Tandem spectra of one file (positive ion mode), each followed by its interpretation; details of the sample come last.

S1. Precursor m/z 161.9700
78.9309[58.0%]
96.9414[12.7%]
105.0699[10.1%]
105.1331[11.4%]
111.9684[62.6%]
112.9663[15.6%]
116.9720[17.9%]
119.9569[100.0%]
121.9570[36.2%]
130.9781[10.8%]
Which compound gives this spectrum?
Likely inorganic or metal-containing ion. Elutes at 7.0 min.

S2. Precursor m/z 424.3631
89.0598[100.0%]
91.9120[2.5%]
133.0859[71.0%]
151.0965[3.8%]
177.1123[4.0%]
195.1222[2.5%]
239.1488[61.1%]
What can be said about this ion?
[M+NH4]+ of C22H46O6; probably Laureth-5, CCCCCCCCCCCCOCCOCCOCCOCCOCCO or a near isomer. Class: Organooxygen compounds. Elutes at 7.0 min.
Assigned peaks: 239.1488 C10H23O6+
Possible structures for C22H46O6 [M+NH4]+ (probability): 0.49 Laureth-5, CCCCCCCCCCCCOCCOCCOCCOCCOCCO | 0.17 CCCCCCCCCCC(C)OCCOCCOCCOCCOCCO | 0.09 CCCCCCCCCC(CC)OCCOCCOCCOCCOCCO | 0.04 CCCCCCCC(CCCC)OCCOCCOCCOCCOCCO | 0.21 something else

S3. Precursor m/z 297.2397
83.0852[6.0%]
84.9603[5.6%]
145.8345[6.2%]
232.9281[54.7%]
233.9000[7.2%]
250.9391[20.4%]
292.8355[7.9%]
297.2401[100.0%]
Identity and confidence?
Likely inorganic or metal-containing ion. A better scan would help confirm this. Elutes at 7.0 min.

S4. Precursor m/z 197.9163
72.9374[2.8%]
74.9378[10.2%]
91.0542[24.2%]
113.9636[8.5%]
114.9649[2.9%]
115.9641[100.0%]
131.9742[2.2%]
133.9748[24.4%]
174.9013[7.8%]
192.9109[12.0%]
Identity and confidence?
Likely inorganic or metal-containing ion. Elutes at 7.0 min.

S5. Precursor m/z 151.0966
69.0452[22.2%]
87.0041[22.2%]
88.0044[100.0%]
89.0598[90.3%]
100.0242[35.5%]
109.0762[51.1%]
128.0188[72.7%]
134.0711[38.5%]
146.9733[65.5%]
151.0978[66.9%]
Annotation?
The ion is C6H15O4+. Some main peaks are unassigned, so the spectrum may be mixed. Elutes at 7.0 min.

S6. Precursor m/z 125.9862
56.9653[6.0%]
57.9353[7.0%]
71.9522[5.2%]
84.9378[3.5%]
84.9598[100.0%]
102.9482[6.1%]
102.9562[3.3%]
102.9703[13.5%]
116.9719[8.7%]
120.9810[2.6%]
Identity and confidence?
Likely inorganic or metal-containing ion. Elutes at 7.1 min.

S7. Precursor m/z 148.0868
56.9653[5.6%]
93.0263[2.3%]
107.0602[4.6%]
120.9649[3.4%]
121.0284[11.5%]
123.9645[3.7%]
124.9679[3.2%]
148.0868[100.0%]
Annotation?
Best ion formula, uncertain: C8H10N3+. Elutes at 7.1 min.

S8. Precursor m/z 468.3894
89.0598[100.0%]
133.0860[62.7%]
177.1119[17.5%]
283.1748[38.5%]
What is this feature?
Ion C24H54NO7+, likely [M+NH4]+ of C24H50O7; structure open. Class: Organooxygen compounds. Elutes at 7.0 min.
Assigned peaks: 283.1748 C12H27O7+
Possible structures for C24H50O7 [M+NH4]+ (probability): 0.15 Hexaethylene glycol monododecyl ether, CCCCCCCCCCCCOCCOCCOCCOCCOCCOCCO | 0.05 CCCCCCCCCCC(C)OCCOCCOCCOCCOCCOCCO (in silico) | 0.04 CCCCCCCC(CCCC)OCCOCCOCCOCCOCCOCCO | 0.76 something else

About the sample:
MS platform: Q Exactive
Run type: blank
Data set: ABX 3D Mouse Plates 22-28
Tags: 3DMouse
MassIVE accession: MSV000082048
